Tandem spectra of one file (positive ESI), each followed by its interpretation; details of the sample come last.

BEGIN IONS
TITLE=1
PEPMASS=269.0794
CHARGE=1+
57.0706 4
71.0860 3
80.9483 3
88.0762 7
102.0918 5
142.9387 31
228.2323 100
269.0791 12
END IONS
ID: Small ions: 102.0918 C5H12NO+, 88.0762 C4H10NO+. RT 10.3 min.

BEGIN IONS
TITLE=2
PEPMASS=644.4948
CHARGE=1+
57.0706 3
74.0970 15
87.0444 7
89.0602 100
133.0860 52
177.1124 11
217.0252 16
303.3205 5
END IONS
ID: [M+NH4]+ of C32H66O11; a weak lead is CCCCCCCCCCCCOCCOCCOCCOCCOCCOCCOCCOCCOCCOCCO or something close to it. Class: Organooxygen compounds. Estimated probability 0.64. RT 10.3 min.
Chance of each structure for C32H66O11 [M+NH4]+: 64% CCCCCCCCCCCCOCCOCCOCCOCCOCCOCCOCCOCCOCCOCCO; 36% something else
Fragment ions: 177.1124 C8H17O4+; 133.0860 C6H13O3+; 89.0602 C4H9O2+; 87.0444 C4H7O2+

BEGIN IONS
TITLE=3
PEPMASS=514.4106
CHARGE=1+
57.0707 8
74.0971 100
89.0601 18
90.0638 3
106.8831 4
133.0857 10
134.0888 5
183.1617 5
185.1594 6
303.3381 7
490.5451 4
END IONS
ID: Ranked ion formulas (unconfirmed): C29H56NO6+ (40% of fragment height). Assuming C29H56NO6+: peaks explained: 74.0971 C4H12N+, 57.0707 C4H9+. RT 10.4 min.

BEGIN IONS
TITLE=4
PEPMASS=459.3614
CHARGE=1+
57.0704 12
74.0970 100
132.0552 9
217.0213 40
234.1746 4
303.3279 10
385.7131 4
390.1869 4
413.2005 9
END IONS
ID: Small ions: 74.0970 C4H12N+, 57.0704 C4H9+. RT 10.4 min.

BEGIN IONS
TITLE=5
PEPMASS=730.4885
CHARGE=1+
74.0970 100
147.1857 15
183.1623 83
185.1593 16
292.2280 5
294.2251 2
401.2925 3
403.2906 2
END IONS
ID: Ranked ion formulas (unconfirmed): C42H68NO9+ (66% of fragment height). If right, neutral C42H67NO9, [M+H]+. Assuming C42H68NO9+: fragment formulas: 292.2280 C18H30NO2+, 74.0970 C4H12N+. RT 10.4 min.

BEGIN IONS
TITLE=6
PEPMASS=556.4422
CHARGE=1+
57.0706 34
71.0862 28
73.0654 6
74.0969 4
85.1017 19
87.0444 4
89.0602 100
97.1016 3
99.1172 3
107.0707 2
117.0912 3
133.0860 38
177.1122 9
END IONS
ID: [M+NH4]+ of C28H58O9; probably Octaethylene glycol monododecyl ether, CCCCCCCCCCCCOCCOCCOCCOCCOCCOCCOCCOCCO or a near isomer. Class: Organooxygen compounds. Estimated probability 0.74. RT 10.4 min.
Chance of each structure for C28H58O9 [M+NH4]+: 74% Octaethylene glycol monododecyl ether, CCCCCCCCCCCCOCCOCCOCCOCCOCCOCCOCCOCCO; 26% something else
Fragment ions: 177.1122 C8H17O4+; 133.0860 C6H13O3+; 89.0602 C4H9O2+; 85.1017 C6H13+; 73.0654 C4H9O+; 71.0862 C5H11+; 57.0706 C4H9+

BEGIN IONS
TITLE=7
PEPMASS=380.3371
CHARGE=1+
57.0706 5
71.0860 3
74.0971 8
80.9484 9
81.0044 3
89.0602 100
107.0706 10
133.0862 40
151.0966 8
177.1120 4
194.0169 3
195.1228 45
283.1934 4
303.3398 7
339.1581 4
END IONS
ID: [M+NH4]+ of C20H42O5; a weak lead is 3,6,9,12-Tetraoxatetracosan-1-ol, CCCCCCCCCCCCOCCOCCOCCOCCO or something close to it. Class: Organooxygen compounds. Estimated probability 0.68. RT 10.4 min.
Chance of each structure for C20H42O5 [M+NH4]+: 68% 3,6,9,12-Tetraoxatetracosan-1-ol, CCCCCCCCCCCCOCCOCCOCCOCCO; 9% 2-[2-[2-(2-dodecan-2-yloxyethoxy)ethoxy]ethoxy]ethanol, CCCCCCCCCCC(C)OCCOCCOCCOCCO; 6% 2-[2-[2-(2-dodecan-3-yloxyethoxy)ethoxy]ethoxy]ethanol, CCCCCCCCCC(CC)OCCOCCOCCOCCO; 17% something else
Fragment ions: 195.1228 C8H19O5+; 151.0966 C6H15O4+; 107.0706 C4H11O3+; 57.0706 C4H9+

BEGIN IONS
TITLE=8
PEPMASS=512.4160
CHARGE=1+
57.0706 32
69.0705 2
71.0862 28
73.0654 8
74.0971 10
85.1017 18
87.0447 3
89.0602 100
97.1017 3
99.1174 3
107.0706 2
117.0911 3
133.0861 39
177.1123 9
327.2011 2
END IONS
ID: [M+NH4]+ of C26H54O8; a weak lead is Dodecylheptaglycol, CCCCCCCCCCCCOCCOCCOCCOCCOCCOCCOCCO or something close to it. Estimated probability 0.53. RT 10.5 min.
Chance of each structure for C26H54O8 [M+NH4]+: 53% Dodecylheptaglycol, CCCCCCCCCCCCOCCOCCOCCOCCOCCOCCOCCO; 47% something else
Fragment ions: 177.1123 C8H17O4+; 133.0861 C6H13O3+; 89.0602 C4H9O2+; 85.1017 C6H13+; 73.0654 C4H9O+; 71.0862 C5H11+; 57.0706 C4H9+

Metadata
Source given for the study: environmental samples
Acquired on: Q Exactive
Setting: CTD cast seawater
Material: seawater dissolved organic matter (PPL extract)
Method: LC-MS/MS positive mode, Q Exactive
Project: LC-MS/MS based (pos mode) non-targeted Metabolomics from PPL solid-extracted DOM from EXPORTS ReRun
